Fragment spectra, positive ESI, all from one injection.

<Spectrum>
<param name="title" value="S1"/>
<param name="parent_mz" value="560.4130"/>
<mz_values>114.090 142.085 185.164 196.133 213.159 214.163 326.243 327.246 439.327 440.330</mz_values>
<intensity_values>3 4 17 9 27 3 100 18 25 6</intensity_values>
<label>"" "" "C10H21N2O+" "C11H18NO2+" "C11H21N2O2+" "" "" "" "" ""</label>
</Spectrum>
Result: Tentatively CNC(C(=O)NC(C(=O)N(C)C(C(=O)N(C)C(C(=O)NCCc1ccccc1)C(C)C)C(C)C)C(C)C)C(C)C or a related isomer (C31H53N5O4, [M+H]+). Likely class: Carboxylic acids and derivatives. (p = 0.55). Retention 7.3 min.
Ranked candidates for C31H53N5O4 [M+H]+: CNC(C(=O)NC(C(=O)N(C)C(C(=O)N(C)C(C(=O)NCCc1ccccc1)C(C)C)C(C)C)C(C)C)C(C)C 0.55 | CC(C)C(N)C(=O)N(C)C(C(=O)N(C)C(C(=O)N(C)C(C(=O)NCCc1ccccc1)C(C)C)C(C)C)C(C)C (in silico) 0.04 | other 0.41

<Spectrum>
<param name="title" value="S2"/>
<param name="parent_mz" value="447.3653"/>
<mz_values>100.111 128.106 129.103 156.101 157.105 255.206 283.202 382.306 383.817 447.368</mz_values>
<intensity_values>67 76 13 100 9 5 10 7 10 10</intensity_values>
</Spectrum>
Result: Fragments with one fitting formula: 100.111 C6H14N+. Formula candidates: C26H47N4O2+ (score 0.12, explains 67%). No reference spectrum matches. Retention 7.3 min.

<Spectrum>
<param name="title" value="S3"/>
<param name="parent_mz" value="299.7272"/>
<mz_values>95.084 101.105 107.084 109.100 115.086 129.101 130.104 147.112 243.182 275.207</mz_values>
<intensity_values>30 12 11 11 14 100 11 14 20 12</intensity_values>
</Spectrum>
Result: No formula scored well. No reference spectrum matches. Retention 7.3 min.

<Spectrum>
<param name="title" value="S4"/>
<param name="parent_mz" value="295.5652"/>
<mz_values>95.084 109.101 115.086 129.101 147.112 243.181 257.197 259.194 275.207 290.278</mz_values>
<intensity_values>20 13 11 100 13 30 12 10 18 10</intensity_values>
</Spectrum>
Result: No formula scored well. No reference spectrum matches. Retention 7.4 min.

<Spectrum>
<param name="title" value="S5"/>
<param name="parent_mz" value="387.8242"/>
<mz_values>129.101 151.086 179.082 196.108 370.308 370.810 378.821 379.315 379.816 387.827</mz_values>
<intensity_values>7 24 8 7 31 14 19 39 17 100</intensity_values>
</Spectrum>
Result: No formula scored well. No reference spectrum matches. Retention 7.4 min.

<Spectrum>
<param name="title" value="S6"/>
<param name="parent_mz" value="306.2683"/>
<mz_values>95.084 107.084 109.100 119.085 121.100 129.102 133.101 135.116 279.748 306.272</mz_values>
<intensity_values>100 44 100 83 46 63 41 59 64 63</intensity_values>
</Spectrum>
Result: No formula scored well. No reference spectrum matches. Retention 7.4 min.

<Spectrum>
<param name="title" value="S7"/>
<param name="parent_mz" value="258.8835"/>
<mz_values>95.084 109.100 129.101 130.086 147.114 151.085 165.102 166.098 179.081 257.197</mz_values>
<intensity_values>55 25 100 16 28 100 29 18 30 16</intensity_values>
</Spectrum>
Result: No formula scored well. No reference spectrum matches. Retention 7.4 min.

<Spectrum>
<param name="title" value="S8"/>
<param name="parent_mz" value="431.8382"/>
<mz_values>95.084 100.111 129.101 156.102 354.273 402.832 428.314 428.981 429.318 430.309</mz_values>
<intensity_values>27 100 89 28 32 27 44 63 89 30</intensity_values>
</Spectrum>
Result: Fragments with one fitting formula: 100.111 C6H14N+. No formula scored well. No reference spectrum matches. Retention 7.4 min.

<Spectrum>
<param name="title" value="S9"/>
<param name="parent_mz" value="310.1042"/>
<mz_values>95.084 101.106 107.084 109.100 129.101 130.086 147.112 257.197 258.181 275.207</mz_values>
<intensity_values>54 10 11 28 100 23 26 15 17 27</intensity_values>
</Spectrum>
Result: Fragments with one fitting formula: 101.106 C5H13N2+. No formula scored well. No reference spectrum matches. Retention 7.4 min.

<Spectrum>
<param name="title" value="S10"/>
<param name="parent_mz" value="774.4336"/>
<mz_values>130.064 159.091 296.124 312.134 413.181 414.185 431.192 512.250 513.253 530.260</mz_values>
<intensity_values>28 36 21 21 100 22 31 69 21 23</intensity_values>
<label>"C9H8N+" "C10H11N2+" "" "" "" "" "" "" "" ""</label>
</Spectrum>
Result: Ion C38H60N7O10+, likely [M+H]+ of C38H59N7O10; structure open. (p = 0.80). Retention 7.5 min.

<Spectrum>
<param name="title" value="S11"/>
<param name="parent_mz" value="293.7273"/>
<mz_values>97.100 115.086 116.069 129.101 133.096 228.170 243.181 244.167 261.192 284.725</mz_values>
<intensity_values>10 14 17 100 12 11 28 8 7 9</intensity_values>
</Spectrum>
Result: No formula scored well. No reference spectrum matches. Retention 7.5 min.

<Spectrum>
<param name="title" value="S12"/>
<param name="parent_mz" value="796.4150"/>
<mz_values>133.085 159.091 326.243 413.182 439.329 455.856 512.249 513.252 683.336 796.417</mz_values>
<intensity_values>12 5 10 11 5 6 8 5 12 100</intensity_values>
<label>"" "C10H11N2+" "" "" "" "" "" "" "" "C38H59N7NaO10+ (precursor)"</label>
</Spectrum>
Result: Ion C38H59N7NaO10+, likely [M+Na]+ of C38H59N7O10; structure open. This ion alone may not settle the call. (p = 0.71). Retention 7.5 min.

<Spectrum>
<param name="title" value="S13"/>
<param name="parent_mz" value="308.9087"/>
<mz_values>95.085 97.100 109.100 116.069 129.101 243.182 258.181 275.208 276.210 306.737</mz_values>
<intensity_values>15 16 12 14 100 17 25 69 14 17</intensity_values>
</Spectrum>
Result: Fragments with one fitting formula: 97.100 C7H13+. No formula scored well. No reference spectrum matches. Retention 7.5 min.

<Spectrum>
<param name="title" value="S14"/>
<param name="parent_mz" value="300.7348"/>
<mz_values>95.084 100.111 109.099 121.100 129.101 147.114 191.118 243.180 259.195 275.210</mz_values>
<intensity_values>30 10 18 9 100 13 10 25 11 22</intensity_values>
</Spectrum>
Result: Fragments with one fitting formula: 100.111 C6H14N+. No formula scored well. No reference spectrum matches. Retention 7.5 min.

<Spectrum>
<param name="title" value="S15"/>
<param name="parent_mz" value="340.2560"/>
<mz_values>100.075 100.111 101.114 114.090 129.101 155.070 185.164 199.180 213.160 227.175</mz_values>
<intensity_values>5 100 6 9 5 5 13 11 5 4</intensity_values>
<label>"C5H10NO+" "C6H14N+" "" "C6H12NO+" "" "C8H11O3+" "C10H21N2O+" "C11H23N2O+" "" ""</label>
</Spectrum>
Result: Tentative composition C18H34N3O3+. May be an in-source fragment. (p = 0.89). Retention 7.5 min.

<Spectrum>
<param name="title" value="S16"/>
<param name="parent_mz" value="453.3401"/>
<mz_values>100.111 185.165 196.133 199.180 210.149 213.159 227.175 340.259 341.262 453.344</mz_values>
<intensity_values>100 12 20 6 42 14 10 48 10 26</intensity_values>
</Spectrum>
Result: Fragments with one fitting formula: 100.111 C6H14N+. Formula candidates: C24H45N4O4+ (score 0.09, explains 94%). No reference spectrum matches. Retention 7.6 min.

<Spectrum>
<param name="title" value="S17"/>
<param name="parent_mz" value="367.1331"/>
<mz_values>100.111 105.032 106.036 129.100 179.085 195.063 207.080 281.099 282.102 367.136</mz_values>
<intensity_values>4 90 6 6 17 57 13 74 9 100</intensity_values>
<label>"" "" "" "" "C14H11+" "" "C15H11O+" "" "" "C16H24NaO8+ (precursor)"</label>
</Spectrum>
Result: Tentative composition C16H24NaO8+. (p = 0.81). Retention 7.6 min.

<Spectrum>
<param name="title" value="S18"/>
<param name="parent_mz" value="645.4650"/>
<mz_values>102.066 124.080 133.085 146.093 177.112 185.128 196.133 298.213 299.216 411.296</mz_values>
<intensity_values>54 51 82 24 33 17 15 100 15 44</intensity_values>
<label>"C3H8N3O+" "" "" "" "" "C9H17N2O2+" "C11H18NO2+" "" "" ""</label>
</Spectrum>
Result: Ion C35H61N6O5+, likely [M+H]+ of C35H60N6O5; structure open. (p = 0.78). Retention 7.6 min.
Ranked candidates for C35H60N6O5 [M+H]+: CNC(C)C(=O)NC(C(=O)N(C)C(C(=O)N(C)C(C(=O)N(C)C(C(=O)NCCc1ccccc1)C(C)C)C(C)C)C(C)C)C(C)C (in silico) 0.14 | other 0.86

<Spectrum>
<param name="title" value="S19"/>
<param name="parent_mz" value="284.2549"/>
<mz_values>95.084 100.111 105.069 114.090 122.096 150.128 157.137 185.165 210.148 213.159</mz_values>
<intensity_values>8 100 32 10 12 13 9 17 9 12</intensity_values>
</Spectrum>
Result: Fragments with one fitting formula: 100.111 C6H14N+. Formula candidates: C17H34NO2+ (score 0.45, explains 56%). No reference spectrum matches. Retention 7.6 min.

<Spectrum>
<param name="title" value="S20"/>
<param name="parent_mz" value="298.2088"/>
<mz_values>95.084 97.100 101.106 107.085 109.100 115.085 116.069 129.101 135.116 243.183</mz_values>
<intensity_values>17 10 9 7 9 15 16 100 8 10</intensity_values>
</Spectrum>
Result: Fragments with one fitting formula: 116.069 C5H10NO2+, 115.085 C5H11N2O+, 101.106 C5H13N2+, 97.100 C7H13+. Formula candidates: C15H28N3O3+ (score 0.11, explains 96%). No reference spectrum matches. Retention 7.6 min.

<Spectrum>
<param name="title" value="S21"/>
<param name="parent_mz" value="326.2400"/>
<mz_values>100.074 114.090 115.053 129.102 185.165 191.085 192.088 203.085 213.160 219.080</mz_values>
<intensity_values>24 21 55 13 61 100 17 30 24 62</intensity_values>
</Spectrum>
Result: Tentative composition C17H32N3O3+. May be an in-source fragment. Some main peaks are unassigned, so the spectrum may be mixed. Retention 7.6 min.

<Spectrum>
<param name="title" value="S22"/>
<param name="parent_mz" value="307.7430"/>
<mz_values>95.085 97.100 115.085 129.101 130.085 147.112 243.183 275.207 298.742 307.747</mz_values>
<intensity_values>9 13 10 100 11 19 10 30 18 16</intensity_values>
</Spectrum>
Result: Fragments with one fitting formula: 97.100 C7H13+. No formula scored well. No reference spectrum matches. Retention 7.7 min.

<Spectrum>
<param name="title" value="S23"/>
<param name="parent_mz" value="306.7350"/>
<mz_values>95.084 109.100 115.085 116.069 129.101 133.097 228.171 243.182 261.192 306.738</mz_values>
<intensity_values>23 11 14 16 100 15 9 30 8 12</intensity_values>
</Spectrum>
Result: No formula scored well. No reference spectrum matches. Retention 7.7 min.

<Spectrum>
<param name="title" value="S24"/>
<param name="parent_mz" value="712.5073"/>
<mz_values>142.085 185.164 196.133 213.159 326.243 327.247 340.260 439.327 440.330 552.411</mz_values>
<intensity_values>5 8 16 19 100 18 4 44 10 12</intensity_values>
<label>"C7H12NO2+" "C10H21N2O+" "C11H18NO2+" "C11H21N2O2+" "" "" "" "" "" ""</label>
</Spectrum>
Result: Tentatively Rhabdopeptide J, CNC(C(=O)NC(C(=O)N(C)C(C(=O)N(C)C(C(=O)N(C)C(C(=O)NCCc1c[nH]c2ccccc12)C(C)C)C(C)C)C(C)C)C(C)C)C(C)C or a related isomer (C39H65N7O5, [M+H]+). Likely class: Carboxylic acids and derivatives. (p = 0.51). Retention 7.7 min.
Ranked candidates for C39H65N7O5 [M+H]+: Rhabdopeptide J, CNC(C(=O)NC(C(=O)N(C)C(C(=O)N(C)C(C(=O)N(C)C(C(=O)NCCc1c[nH]c2ccccc12)C(C)C)C(C)C)C(C)C)C(C)C)C(C)C 0.37 | CC(C)C(N)C(=O)N(C)C(C(=O)N(C)C(C(=O)N(C)C(C(=O)N(C)C(C(=O)NCCc1c[nH]c2ccccc12)C(C)C)C(C)C)C(C)C)C(C)C (in silico) 0.03 | other 0.60

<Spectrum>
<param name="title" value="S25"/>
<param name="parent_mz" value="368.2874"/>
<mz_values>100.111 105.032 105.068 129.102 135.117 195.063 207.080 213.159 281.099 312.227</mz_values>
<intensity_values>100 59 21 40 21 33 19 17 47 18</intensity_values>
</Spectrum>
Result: Losses from the precursor: C4H8 to 312.227. Fragments with one fitting formula: 135.117 C10H15+, 100.111 C6H14N+. No formula scored well. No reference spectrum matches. Retention 7.7 min.

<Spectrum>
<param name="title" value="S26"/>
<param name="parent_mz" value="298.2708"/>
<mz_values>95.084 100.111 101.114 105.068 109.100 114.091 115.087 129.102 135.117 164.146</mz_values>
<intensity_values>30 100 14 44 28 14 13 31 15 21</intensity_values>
<label>"C7H11+" "C6H14N+" "" "C8H9+" "C8H13+" "C6H12NO+" "" "" "C10H15+" ""</label>
</Spectrum>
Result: Tentative composition C18H36NO2+. (p = 0.63). Retention 7.8 min.

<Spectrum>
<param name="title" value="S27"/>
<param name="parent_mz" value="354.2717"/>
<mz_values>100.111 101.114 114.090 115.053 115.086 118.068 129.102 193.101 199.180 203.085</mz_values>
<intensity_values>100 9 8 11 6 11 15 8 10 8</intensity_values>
<label>"C6H14N+" "" "C6H12NO+" "C9H7+" "C5H11N2O+" "" "" "C15H13+" "C11H23N2O+" ""</label>
</Spectrum>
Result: Tentative composition C19H36N3O3+. May be an in-source fragment. (p = 0.76). Retention 7.8 min.

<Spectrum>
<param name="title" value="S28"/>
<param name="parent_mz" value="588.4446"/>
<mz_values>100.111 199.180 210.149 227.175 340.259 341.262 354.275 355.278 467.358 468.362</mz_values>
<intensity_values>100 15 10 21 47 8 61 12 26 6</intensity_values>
<label>"C6H14N+" "C11H23N2O+" "C12H20NO2+" "C12H23N2O2+" "" "" "" "" "" ""</label>
</Spectrum>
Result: Tentatively CNC(C(=O)N(C)C(CC(C)C)C(=O)N(C)C(C(=O)N(C)C(C(=O)NCCc1ccccc1)C(C)C)C(C)C)C(C)C or a related isomer (C33H57N5O4, [M+H]+). Likely class: Carboxylic acids and derivatives. (p = 0.51). Retention 7.8 min.

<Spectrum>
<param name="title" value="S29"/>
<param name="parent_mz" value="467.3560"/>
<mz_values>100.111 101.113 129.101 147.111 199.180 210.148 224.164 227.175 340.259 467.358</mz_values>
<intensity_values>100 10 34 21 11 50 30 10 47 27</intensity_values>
<label>"C6H14N+" "" "" "C6H15N2O2+" "C11H23N2O+" "C12H20NO2+" "C13H22NO2+" "C12H23N2O2+" "" "C25H47N4O4+ (precursor)"</label>
</Spectrum>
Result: Tentative composition C25H47N4O4+. (p = 0.65). Retention 7.9 min.

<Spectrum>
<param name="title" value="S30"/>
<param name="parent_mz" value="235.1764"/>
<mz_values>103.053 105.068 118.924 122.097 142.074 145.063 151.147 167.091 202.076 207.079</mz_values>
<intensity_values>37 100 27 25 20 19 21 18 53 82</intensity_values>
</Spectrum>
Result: No formula scored well. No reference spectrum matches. Retention 7.9 min.

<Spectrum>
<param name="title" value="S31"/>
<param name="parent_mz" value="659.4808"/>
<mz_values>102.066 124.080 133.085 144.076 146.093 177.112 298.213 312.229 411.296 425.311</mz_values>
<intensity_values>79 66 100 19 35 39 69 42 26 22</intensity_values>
<label>"C3H8N3O+" "" "" "C5H10N3O2+" "" "" "" "" "" ""</label>
</Spectrum>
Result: Ion C36H63N6O5+, likely [M+H]+ of C36H62N6O5; structure open. Likely class: Carboxylic acids and derivatives. A better scan would help confirm this. (p = 0.85). Retention 7.9 min.

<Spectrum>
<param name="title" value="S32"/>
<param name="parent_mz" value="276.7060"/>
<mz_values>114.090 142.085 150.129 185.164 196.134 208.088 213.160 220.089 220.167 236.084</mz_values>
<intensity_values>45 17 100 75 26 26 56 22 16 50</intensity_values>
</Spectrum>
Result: No formula scored well. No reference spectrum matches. Retention 7.9 min.

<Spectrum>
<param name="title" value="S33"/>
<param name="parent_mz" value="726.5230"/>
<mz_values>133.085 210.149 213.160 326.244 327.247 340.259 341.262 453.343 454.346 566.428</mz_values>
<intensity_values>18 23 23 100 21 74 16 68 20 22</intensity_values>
<label>"" "C12H20NO2+" "C11H21N2O2+" "" "" "" "" "" "" ""</label>
</Spectrum>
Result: Ion C40H68N7O5+, likely [M+H]+ of C40H67N7O5; structure open. (p = 0.74). Retention 8.0 min.

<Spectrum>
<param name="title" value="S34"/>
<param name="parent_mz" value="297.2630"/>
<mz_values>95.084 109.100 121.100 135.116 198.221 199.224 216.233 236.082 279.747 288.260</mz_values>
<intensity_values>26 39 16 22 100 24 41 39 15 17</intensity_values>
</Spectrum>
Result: Formula candidates: C16H33N4O+ (score 0.13, explains 64%). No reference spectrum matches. Retention 8.0 min.

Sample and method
Source: Photorhabdus or Xenorhabdus
Mass spectrometer: impact
Preparation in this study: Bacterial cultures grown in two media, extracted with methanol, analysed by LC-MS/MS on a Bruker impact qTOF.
Method: Bruker impact qTOF LC-MS/MS
Material: bacterial culture extract
Extract: methanol
Study: PhotoXeno Thai screen
